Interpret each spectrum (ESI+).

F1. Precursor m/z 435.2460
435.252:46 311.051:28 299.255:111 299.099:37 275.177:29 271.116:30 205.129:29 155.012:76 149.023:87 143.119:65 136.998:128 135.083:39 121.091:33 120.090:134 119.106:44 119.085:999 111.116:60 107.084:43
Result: Tentative composition C21H40O7P+. Another ion of the same compound would help confirm this. RT 10.6 min.
Annotated peaks: 435.252 = C21H40O7P+ precursor; 299.255 = C18H35O3+; 149.023 = C8H5O3+; 136.998 = C3H6O4P+; 119.106 = C6H15O2+; 119.085 = C9H11+; 111.116 = C8H15+; 107.084 = C8H11+

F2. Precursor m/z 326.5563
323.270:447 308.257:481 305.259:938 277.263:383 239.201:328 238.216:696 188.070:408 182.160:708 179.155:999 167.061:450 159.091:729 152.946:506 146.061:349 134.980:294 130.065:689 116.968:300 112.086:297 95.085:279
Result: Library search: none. Formula: undetermined. RT 7.5 min.

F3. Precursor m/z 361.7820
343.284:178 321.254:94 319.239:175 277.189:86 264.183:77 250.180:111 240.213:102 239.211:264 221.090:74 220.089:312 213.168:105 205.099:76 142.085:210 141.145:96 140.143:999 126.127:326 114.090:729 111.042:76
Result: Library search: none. Formula: undetermined. Fragments with one fitting formula: 140.143 C9H18N+, 126.127 C8H16N+. RT 8.3 min.

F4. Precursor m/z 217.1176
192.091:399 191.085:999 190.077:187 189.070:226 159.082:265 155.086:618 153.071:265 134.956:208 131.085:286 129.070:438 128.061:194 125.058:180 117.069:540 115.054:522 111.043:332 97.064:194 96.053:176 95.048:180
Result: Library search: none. Formula: undetermined. RT 8.5 min.

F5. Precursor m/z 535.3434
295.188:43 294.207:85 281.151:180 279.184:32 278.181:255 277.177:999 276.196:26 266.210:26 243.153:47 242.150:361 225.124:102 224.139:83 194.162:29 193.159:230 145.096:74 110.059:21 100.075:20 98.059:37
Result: Tentative composition C28H47N4O6+. RT 8.8 min.
Annotated peaks: 295.188 = C17H27O4+; 281.151 = C19H21O2+; 224.139 = C11H18N3O2+; 193.159 = C13H21O+; 145.096 = C6H13N2O2+
Possible structures for C28H46N4O6 [M+H]+ (probability): Cepafungin I, CC(C)CCCCCC=CC=CC(=O)NC(C(=O)NC1CC(O)CCNC(=O)C=CC(C)NC1=O)C(C)O (38%); CC(C)CCCCCC=CC=CC(=O)NC(C(=O)NC1C(=O)NC(C)C=CC(=O)NCCCC1O)C(C)O (5%); other (57%)

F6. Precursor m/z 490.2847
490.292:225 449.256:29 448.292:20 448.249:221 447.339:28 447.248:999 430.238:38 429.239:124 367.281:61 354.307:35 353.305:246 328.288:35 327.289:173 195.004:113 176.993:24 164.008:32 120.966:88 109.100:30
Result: A weak lead: LPE 17:0, C22H46NO7P, [M+Na]+. RT 11.1 min.
Annotated peaks: 490.292 = C22H46NNaO7P+ precursor; 447.248 = C20H41NaO7P+ loss of C2H5N; 429.239 = C20H39NaO6P+ loss of C2H7NO; 367.281 = C20H40NaO4+; 353.305 = C20H42NaO3+; 327.289 = C20H39O3+; 120.966 = C2H2O4P+

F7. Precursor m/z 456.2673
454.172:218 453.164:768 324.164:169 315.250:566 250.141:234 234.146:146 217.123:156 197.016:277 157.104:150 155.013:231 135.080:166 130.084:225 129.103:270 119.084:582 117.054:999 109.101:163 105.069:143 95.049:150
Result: A weak lead: LPE 15:0;O, C20H42NO8P, [M+H]+. This scan alone may not settle the call. RT 9.0 min.
Annotated peaks: 315.250 = C18H35O4+; 250.141 = C14H20NO3+; 234.146 = C14H20NO2+; 217.123 = C14H17O2+; 135.080 = C9H11O+; 119.084 = C9H11+; 117.054 = C5H9O3+; 109.101 = C8H13+; 105.069 = C8H9+; 95.049 = C6H7O+

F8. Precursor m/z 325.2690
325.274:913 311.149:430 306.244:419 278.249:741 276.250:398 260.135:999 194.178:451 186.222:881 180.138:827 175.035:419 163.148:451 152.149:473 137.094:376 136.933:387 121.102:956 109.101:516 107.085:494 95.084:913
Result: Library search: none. Formula: undetermined. Fragments with one fitting formula: 163.148 C12H19+, 121.102 C9H13+. RT 11.3 min.

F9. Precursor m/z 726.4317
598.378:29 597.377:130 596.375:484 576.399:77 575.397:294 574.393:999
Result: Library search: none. Candidate ion formulas, none certain: C38H65NO10P+, score 0.36; C45H60NO7+, score 0.10; C36H65NNaO12+, score 0.08. RT 10.1 min.

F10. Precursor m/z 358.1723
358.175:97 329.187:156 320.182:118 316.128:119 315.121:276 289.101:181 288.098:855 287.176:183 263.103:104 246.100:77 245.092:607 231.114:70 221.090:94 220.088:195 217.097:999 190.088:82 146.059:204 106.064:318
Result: Likely metal adduct ion. RT 7.9 min.

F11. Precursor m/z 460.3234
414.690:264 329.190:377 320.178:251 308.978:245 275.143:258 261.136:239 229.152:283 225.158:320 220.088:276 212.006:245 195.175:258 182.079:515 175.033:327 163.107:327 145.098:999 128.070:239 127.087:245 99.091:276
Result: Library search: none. Formula: undetermined. Fragments with one fitting formula: 99.091 C5H11N2+. RT 8.0 min.

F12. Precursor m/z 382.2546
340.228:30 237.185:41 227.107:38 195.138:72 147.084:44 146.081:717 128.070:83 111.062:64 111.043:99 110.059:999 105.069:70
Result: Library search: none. Candidate ion formulas, none certain: C21H36NO5+, score 0.46. RT 6.9 min.

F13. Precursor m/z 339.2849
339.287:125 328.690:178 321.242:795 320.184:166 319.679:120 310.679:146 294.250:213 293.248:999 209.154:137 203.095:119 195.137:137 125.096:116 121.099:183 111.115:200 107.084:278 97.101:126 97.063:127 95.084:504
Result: Tentative composition C21H39O3+. RT 10.6 min.
Annotated peaks: 339.287 = C21H39O3+ precursor; 293.248 = C19H33O2+ loss of C2H6O; 209.154 = C13H21O2+; 195.137 = C12H19O2+; 125.096 = C8H13O+; 121.099 = C9H13+; 111.115 = C8H15+; 107.084 = C8H11+; 97.101 = C7H13+; 97.063 = C6H9O+; 95.084 = C7H11+

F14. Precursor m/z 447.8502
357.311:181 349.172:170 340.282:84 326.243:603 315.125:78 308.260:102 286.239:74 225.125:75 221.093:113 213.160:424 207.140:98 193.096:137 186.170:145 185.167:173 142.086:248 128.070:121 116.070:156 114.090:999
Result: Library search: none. Formula: undetermined. Fragments with one fitting formula: 116.070 C5H10NO2+. RT 7.7 min.

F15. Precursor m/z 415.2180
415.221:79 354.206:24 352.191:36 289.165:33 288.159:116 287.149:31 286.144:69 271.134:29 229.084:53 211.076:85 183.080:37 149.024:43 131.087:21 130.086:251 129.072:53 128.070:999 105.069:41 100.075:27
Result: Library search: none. Candidate ion formulas, none certain: C23H31N2O5+, score 0.13. RT 7.6 min.

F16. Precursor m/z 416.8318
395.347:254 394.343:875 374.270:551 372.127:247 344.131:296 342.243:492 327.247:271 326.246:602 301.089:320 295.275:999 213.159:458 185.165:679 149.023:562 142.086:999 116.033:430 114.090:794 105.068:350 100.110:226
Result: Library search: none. Formula: undetermined. Fragments with one fitting formula: 116.033 C4H6NO3+, 100.110 C6H14N+. RT 8.3 min.

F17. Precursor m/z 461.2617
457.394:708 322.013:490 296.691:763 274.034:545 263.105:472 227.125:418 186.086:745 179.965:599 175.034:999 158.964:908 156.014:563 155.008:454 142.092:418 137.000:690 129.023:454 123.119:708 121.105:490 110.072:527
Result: Tentative composition C23H42O7P+. Another ion of the same compound would help confirm this. Some main peaks are unassigned, so the spectrum may be mixed. RT 11.3 min.

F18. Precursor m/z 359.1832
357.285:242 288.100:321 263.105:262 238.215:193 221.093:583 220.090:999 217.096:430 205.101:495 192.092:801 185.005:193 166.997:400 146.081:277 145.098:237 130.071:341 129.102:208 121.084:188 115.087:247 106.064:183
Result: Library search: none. Formula: undetermined. Fragments with one fitting formula: 121.084 C5H13O3+, 115.087 C5H11N2O+. RT 8.0 min.

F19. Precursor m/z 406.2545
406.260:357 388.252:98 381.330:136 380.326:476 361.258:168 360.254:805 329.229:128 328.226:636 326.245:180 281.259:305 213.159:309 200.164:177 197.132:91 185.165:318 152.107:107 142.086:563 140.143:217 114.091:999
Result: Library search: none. Formula: undetermined. Fragments with one fitting formula: 140.143 C9H18N+. RT 8.1 min.

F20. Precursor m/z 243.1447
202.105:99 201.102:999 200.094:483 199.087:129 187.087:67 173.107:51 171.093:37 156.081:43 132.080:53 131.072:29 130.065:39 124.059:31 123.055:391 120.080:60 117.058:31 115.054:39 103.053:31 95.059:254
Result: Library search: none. Candidate ion formulas, none certain: C15H19N2O+, score 0.25. RT 7.4 min.

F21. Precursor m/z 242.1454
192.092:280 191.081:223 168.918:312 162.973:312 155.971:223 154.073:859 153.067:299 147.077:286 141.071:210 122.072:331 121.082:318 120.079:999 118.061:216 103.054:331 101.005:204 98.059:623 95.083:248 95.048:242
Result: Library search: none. Formula: undetermined. RT 8.8 min.

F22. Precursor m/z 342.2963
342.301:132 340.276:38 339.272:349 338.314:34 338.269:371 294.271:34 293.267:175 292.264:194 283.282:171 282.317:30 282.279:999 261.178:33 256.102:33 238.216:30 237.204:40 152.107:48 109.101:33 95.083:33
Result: Tentative composition C20H40NO3+. RT 9.4 min.
Annotated peaks: 342.301 = C20H40NO3+ precursor; 292.264 = C19H34NO+ loss of CH6O2; 282.279 = C18H36NO+ loss of C2H4O2; 152.107 = C9H14NO+

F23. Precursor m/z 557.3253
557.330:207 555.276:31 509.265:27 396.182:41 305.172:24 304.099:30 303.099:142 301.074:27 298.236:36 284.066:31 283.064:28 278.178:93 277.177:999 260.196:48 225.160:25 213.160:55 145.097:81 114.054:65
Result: C28H46N4NaO6+; most likely C28H46N4O6 as [M+Na]+. No structure assigned. Another ion of the same compound would help confirm this. RT 8.9 min.

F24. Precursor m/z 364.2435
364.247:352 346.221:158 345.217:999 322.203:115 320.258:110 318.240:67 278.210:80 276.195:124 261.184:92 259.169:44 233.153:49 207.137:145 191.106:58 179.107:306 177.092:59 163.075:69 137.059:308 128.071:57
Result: Tentative composition C21H34NO4+. RT 7.1 min.

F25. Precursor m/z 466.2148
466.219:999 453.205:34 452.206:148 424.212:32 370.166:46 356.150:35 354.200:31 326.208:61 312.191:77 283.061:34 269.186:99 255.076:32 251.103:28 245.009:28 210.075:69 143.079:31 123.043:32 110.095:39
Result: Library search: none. Formula: undetermined. RT 7.5 min.

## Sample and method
Species: Photorhabdus or Xenorhabdus
Instrument: impact
Preparation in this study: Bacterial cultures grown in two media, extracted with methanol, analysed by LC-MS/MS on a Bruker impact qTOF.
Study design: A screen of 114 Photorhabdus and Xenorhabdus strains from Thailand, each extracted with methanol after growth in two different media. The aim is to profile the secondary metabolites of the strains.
Method: Bruker impact qTOF LC-MS/MS
Material: bacterial culture extract
Extract: methanol
Study: PhotoXeno Thai screen
Tags: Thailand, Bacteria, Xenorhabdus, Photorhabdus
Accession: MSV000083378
